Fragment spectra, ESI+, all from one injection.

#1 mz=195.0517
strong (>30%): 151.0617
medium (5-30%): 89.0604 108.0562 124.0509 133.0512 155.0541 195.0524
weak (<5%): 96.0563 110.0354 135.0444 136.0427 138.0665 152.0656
C7H7N4O3+; most likely C7H6N4O3 as [M+H]+. No structure assigned. Likely class: Imidazopyrimidines. Estimated probability 0.85. Elutes at 1.7 min.
Chance of each structure for C7H6N4O3 [M+H]+: Cn1cnc2ncn(C(=O)O)c(=O)c21 (in silico) (0.12); Cn1cnc2c(=O)n(C(=O)O)cnc21 (in silico) (0.04); not listed (0.84)
Fragment ions: 195.0524 = C7H7N4O3+ (precursor); 151.0617 = C6H7N4O+ loss of CO2; 133.0512 = C6H5N4+ loss of CH2O3; 124.0509 = C5H6N3O+ loss of C2HNO2; 108.0562 = C5H6N3+ loss of C2HNO3

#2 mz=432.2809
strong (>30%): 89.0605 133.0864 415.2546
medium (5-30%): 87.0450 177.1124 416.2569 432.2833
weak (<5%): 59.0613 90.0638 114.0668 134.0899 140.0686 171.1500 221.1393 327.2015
Likely Nonaethylene glycol, OCCOCCOCCOCCOCCOCCOCCOCCOCCO (C18H38O10, [M+NH4]+). Likely class: Organooxygen compounds. Estimated probability 0.87. Elutes at 1.7 min.
Chance of each structure for C18H38O10 [M+NH4]+: Nonaethylene glycol, OCCOCCOCCOCCOCCOCCOCCOCCOCCO (0.87); not listed (0.13)
Fragment ions: 432.2833 = C18H42NO10+ (precursor); 415.2546 = C18H39O10+ loss of NH3; 177.1124 = C8H17O4+; 133.0864 = C6H13O3+; 89.0605 = C4H9O2+; 87.0450 = C4H7O2+

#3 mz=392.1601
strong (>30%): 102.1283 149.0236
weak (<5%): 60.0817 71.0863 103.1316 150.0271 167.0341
C21H27ClNO4+; most likely C21H26ClNO4 as [M+H]+. No structure assigned. Likely class: Isoquinolines and derivatives. A better scan would help confirm this. Estimated probability 0.88. Elutes at 1.7 min.
Chance of each structure for C21H26ClNO4 [M+H]+: COc1cc(Cl)c(CC2c3cc(OC)c(OC)cc3CCN2C)cc1OC (0.12); COc1cc2c(cc1OC)C(Cc1ccc(OC)c(OC)c1Cl)N(C)CC2 (in silico) (0.03); not listed (0.85)
Fragment ions: 149.0236 = C8H5O3+; 102.1283 = C6H16N+; 60.0817 = C3H10N+

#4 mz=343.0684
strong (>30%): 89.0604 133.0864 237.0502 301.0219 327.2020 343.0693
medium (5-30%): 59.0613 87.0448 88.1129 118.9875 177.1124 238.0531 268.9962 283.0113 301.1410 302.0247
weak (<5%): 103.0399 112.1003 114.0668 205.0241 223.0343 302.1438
Neutral losses: C3H6 to 301.0219. Fragments with one fitting formula: 89.0604 C4H9O2+, 88.1129 C5H14N+, 87.0448 C4H7O2+, 59.0613 C2H7N2+. Formula candidates: C11H17N2NaO7P+ (77% of fragment height). Elutes at 1.7 min.

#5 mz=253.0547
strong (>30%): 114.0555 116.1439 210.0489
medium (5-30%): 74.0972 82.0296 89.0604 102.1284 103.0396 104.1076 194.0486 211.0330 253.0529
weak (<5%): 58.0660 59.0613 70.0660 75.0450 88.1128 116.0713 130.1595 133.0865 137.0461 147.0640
Best ion formula, uncertain: C7H10N4NaO5+. Another ion of the same compound would help confirm this. Estimated probability 0.74. Elutes at 1.7 min.
Fragment ions: 253.0529 = C7H10N4NaO5+ (precursor); 211.0330 = C6H8N2NaO5+ loss of CH2N2; 210.0489 = C6H9N3NaO4+ loss of HNCO; 147.0640 = C5H8N4Na+; 114.0555 = C5H8NO2+; 103.0396 = C4H7O3+; 89.0604 = C4H9O2+; 82.0296 = C4H4NO+; 59.0613 = C2H7N2+

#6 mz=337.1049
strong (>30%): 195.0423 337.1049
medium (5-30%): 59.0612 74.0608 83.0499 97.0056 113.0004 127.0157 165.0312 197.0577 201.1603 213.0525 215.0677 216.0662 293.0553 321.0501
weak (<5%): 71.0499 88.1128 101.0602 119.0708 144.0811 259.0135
Ion formula C15H22KO6+; adduct and structure open. Another ion of the same compound would help confirm this. Elutes at 1.7 min.

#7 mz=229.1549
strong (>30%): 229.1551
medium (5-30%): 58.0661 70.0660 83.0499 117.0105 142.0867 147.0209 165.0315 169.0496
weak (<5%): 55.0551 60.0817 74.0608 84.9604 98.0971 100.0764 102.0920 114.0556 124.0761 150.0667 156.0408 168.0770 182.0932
Best ion formula, uncertain: C11H21N2O3+. Elutes at 1.7 min.

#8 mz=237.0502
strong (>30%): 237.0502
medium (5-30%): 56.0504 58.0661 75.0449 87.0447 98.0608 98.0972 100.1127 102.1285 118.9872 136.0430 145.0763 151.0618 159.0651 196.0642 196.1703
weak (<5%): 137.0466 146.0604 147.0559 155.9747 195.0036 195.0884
Ion formula C6H15NaO6P+; adduct and structure open. Another ion of the same compound would help confirm this. Elutes at 1.7 min.

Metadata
Sample origin: Homo sapiens
Instrument: Q-Exactive
Preparation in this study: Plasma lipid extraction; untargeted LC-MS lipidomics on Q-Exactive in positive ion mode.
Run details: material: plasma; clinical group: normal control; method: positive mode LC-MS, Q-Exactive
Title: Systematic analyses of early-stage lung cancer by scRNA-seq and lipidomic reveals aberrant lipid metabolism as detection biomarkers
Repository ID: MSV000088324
